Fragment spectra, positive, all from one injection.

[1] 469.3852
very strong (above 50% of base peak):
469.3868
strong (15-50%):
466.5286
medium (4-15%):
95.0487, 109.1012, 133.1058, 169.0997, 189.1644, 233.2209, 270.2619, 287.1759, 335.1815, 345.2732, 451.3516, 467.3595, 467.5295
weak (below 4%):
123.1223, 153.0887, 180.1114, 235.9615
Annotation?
Tentative composition C26H54NaO5+. This ion alone may not settle the call. RT 8.5 min.

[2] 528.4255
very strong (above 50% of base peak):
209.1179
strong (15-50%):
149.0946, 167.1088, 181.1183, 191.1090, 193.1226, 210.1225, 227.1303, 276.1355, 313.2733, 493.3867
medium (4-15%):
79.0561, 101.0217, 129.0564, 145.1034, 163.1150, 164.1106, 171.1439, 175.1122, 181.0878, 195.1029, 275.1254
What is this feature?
Tentative composition C30H58NO6+. Estimated probability 0.58. RT 8.5 min.

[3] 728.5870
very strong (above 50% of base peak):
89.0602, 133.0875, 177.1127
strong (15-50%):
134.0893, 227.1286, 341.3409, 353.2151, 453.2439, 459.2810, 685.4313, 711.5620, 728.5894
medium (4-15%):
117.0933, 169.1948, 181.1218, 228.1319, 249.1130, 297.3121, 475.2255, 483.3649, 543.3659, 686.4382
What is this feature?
Ion formula C38H82NO11+; adduct and structure open. Class: Organooxygen compounds. Estimated probability 0.98. RT 8.3 min.

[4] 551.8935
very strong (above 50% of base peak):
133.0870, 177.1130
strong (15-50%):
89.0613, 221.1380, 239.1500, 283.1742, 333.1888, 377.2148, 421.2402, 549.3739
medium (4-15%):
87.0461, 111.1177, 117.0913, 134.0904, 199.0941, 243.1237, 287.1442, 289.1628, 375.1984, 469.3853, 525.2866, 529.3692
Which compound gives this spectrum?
Small ions: 133.0870 C6H13O3+, 111.1177 C8H15+. Possible markers: 133.0870 (polyethylene glycol unit). RT 8.2 min.

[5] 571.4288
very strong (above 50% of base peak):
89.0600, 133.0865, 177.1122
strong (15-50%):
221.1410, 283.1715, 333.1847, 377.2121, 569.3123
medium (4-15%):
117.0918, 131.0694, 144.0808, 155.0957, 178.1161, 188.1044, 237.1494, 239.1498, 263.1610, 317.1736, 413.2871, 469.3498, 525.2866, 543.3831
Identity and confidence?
Small ions: 144.0808 C10H10N+, 133.0865 C6H13O3+, 89.0600 C4H9O2+. Possible markers: 133.0865 (polyethylene glycol unit), 89.0600 (polyethylene glycol unit). RT 8.2 min.

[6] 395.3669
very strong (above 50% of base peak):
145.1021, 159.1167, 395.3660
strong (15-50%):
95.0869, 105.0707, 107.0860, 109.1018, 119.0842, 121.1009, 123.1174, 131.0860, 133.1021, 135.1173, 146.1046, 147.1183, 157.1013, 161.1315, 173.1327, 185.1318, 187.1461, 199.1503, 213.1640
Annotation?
Tentative composition C29H47+. Class: Steroids and steroid derivatives. Estimated probability 0.88. RT 8.4 min.
Possible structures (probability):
- Ikshusterol, CCC(CCC(C)C1CCC2C3C(O)C=C4CC(O)CCC4(C)C3CCC12C)C(C)C as [M+H-2H2O]+, p=0.19
- Stigmast-4-ene-3,6-diol, CCC(CCC(C)C1CCC2C3CC(O)C4=CC(O)CCC4(C)C3CCC12C)C(C)C as [M+H-2H2O]+, p=0.04
- CCC(CCC(C)C1CCC2C3C=CC4=CC=CCC4(C)C3CCC12C)C(C)C as [M+H]+, p=0.04
- something else, p=0.73

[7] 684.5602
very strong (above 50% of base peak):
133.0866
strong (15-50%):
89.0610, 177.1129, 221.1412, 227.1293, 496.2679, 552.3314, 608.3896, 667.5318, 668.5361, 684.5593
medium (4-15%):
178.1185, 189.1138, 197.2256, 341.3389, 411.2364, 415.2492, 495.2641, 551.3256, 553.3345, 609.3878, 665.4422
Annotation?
[M+NH4]+ of C36H74O10; a weak lead is CCCCCCCCCCCCCCCCCCOCCOCCOCCOCCOCCOCCOCCOCCOCCO or something close to it. Class: Organooxygen compounds. Estimated probability 0.50. RT 8.4 min.
Possible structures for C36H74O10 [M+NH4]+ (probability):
- CCCCCCCCCCCCCCCCCCOCCOCCOCCOCCOCCOCCOCCOCCOCCO, p=0.39
- something else, p=0.61

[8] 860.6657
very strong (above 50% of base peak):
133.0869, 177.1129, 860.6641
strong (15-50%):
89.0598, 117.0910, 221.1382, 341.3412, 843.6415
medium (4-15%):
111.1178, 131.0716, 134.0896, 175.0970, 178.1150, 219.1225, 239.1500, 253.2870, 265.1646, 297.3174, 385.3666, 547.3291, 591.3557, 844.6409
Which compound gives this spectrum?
Ion C44H94NO14+, likely [M+NH4]+ of C44H90O14; structure open. Estimated probability 0.73. RT 8.3 min.
Possible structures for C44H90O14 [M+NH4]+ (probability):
- CCCCCCCCCCCCCCCCCCOCCOCCOCCOCCOCCOCCOCCOCCOCCOCCOCCOCCOCCO, p=0.33
- something else, p=0.67

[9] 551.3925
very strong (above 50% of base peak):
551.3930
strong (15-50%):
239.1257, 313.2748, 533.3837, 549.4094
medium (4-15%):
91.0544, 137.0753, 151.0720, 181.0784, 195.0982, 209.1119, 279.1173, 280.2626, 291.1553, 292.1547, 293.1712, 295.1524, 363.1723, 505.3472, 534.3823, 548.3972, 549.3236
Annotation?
Tentative composition C30H56NaO7+. This ion alone may not settle the call. RT 8.5 min.

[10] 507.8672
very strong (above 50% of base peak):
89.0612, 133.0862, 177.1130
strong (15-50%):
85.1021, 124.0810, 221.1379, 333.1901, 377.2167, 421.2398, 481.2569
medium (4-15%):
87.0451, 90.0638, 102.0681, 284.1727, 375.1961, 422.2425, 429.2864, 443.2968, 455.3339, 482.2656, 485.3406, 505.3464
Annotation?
Small ions: 87.0451 C4H7O2+, 85.1021 C6H13+. RT 8.2 min.

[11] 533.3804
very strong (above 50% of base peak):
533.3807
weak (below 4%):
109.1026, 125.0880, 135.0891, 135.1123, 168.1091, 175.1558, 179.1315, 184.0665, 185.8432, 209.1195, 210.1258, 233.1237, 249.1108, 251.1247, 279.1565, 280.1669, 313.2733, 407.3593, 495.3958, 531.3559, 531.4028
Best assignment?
Tentative composition C30H54NaO6+. This ion alone may not settle the call. RT 8.5 min.

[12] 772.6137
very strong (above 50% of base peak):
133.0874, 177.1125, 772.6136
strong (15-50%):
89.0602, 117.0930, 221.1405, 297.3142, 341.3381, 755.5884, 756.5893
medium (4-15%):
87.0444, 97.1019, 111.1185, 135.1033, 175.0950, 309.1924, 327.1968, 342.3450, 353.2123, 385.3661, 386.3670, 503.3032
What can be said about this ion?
Ion C40H86NO12+, likely [M+NH4]+ of C40H82O12; structure open. Class: Organooxygen compounds. Estimated probability 0.96. RT 8.3 min.
Possible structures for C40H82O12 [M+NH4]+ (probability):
- CCCCCCCCCCCCCCCCCCOCCOCCOCCOCCOCCOCCOCCOCCOCCOCCOCCO, p=0.45
- something else, p=0.55

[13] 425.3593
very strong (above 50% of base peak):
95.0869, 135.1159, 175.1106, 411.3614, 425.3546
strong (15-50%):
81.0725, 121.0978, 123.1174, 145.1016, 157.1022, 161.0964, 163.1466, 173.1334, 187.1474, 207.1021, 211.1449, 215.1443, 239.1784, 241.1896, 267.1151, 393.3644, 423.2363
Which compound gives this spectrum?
Small ions: 173.1334 C13H17+, 157.1022 C12H13+, 123.1174 C9H15+. RT 8.5 min.

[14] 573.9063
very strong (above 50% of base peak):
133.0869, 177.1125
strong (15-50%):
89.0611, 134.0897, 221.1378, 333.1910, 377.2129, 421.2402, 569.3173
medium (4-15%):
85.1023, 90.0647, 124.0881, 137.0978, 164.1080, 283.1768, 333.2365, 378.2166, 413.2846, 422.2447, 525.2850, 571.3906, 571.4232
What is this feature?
Small ions: 164.1080 C10H14NO+, 133.0869 C6H13O3+. Possible markers: 133.0869 (polyethylene glycol unit). RT 8.2 min.

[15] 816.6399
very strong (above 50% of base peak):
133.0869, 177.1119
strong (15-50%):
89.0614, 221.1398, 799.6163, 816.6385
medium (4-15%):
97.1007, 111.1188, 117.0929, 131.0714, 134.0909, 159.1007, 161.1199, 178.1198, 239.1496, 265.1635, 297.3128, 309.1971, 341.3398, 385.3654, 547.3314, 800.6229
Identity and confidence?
[M+NH4]+ of C42H86O13; a weak lead is CCCCCCCCCCCCCCCCCCOCCOCCOCCOCCOCCOCCOCCOCCOCCOCCOCCOCCO or something close to it. Estimated probability 0.51. RT 8.3 min.
Possible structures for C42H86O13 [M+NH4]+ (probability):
- CCCCCCCCCCCCCCCCCCOCCOCCOCCOCCOCCOCCOCCOCCOCCOCCOCCOCCO, p=0.40
- CC(CCC(COCCOCCOCCOCCOCCOCCOCCOCCOCCOCCOCCOCCO)C(C)CC(C)(C)C)CC(C)(C)C, p=0.03
- something else, p=0.57

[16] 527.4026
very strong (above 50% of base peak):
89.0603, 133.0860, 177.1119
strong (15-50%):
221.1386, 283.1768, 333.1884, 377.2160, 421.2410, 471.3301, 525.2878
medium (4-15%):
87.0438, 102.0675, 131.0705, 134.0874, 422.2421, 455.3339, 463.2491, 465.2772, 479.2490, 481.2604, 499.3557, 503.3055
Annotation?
Small ions: 89.0603 C4H9O2+, 87.0438 C4H7O2+. Possible markers: 89.0603 (polyethylene glycol unit). RT 8.2 min.

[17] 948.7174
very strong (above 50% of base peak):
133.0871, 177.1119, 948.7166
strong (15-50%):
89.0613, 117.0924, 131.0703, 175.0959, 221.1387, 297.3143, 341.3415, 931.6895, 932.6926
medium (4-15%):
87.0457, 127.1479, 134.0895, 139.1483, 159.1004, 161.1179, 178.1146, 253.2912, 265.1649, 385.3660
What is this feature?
Tentative composition C48H102NO16+. Estimated probability 0.67. RT 8.2 min.
Possible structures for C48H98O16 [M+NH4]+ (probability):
- CCCCCCCCCCCCCCCCCCOCCOCCOCCOCCOCCOCCOCCOCCOCCOCCOCCOCCOCCOCCOCCO, p=0.26
- something else, p=0.74

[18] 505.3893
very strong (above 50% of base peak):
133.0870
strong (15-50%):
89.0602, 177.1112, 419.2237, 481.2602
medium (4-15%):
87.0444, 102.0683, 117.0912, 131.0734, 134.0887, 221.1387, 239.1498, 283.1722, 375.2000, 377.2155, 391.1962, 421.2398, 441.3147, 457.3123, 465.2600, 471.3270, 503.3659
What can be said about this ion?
Small ions: 133.0870 C6H13O3+, 89.0602 C4H9O2+, 87.0444 C4H7O2+. Possible markers: 133.0870 (polyethylene glycol unit), 89.0602 (polyethylene glycol unit). RT 8.2 min.

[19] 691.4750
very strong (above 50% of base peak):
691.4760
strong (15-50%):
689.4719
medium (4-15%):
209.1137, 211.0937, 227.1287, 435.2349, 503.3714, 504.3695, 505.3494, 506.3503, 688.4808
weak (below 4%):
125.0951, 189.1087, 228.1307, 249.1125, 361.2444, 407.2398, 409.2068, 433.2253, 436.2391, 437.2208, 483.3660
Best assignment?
Tentative composition C38H68NaO9+. RT 8.5 min.

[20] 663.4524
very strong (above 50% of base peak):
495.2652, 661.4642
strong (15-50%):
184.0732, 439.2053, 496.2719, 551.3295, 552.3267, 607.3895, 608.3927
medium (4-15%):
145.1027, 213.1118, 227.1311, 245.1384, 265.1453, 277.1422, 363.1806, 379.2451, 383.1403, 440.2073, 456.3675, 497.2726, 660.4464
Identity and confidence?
Ion C42H64O4P+, likely [M+H]+ of C42H63O4P; structure open. Class: Organic phosphoric acids and derivatives. Estimated probability 0.83. RT 8.4 min.
Possible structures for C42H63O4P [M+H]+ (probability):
- Tris(2,4-di-tert-butylphenyl)phosphate, CC(C)(C)c1ccc(OP(=O)(Oc2ccc(C(C)(C)C)cc2C(C)(C)C)Oc2ccc(C(C)(C)C)cc2C(C)(C)C)c(C(C)(C)C)c1, p=0.30
- something else, p=0.70

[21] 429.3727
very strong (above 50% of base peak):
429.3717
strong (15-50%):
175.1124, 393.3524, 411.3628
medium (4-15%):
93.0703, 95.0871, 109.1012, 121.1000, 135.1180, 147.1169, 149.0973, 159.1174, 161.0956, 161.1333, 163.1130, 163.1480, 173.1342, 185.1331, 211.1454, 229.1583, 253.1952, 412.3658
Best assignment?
Ion C29H49O2+, likely [M+H]+ of C29H48O2; structure open. Class: Steroids and steroid derivatives. Estimated probability 0.76. RT 8.5 min.

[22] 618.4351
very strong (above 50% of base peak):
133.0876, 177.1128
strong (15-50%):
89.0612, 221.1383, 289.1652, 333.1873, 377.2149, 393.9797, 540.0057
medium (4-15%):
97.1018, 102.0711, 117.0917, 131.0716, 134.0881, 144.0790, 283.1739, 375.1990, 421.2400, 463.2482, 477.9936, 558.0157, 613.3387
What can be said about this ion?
Small ions: 117.0917 C6H13O2+, 97.1018 C7H13+. RT 8.1 min.

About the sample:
Sample origin: Homo sapiens
Instrument: maXis
Preparation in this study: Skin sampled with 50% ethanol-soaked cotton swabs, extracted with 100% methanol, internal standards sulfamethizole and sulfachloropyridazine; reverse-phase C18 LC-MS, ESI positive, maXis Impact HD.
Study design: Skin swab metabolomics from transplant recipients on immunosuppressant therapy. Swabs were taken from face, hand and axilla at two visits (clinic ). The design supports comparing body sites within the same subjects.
This injection: material: hand skin swab; extract: methanol 100%; treatment: immunosuppressant therapy after organ transplant; clinical group: transplant recipients, chronic illness; side: Right; time: clinic visit; method: reverse phase C18, ESI positive, maXis Impact HD
Data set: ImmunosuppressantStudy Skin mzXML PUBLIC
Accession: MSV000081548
